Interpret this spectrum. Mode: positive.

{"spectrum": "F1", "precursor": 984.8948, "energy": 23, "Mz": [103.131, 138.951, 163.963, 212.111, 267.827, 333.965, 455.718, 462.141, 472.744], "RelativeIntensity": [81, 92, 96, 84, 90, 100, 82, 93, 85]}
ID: Ion formula probably C63H118NO6+. Some main peaks are unassigned, so the spectrum may be mixed. Elutes at 16.1 min.

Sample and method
Species: Homo sapiens
Mass spectrometer: Thermo Orbitrap Exploris 240
Preparation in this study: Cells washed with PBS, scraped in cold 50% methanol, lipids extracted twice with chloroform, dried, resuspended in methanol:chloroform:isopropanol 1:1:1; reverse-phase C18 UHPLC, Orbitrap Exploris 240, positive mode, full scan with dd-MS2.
Run details: material: cultured fibroblast cells; treatment: mock infection; time: 24 hours post infection; strain: HFF-hTERT fibroblasts; chromatography: Reversed phase; Phenomenex Kinetex C18 (100 x 2.1mm,2.6um)
Dataset: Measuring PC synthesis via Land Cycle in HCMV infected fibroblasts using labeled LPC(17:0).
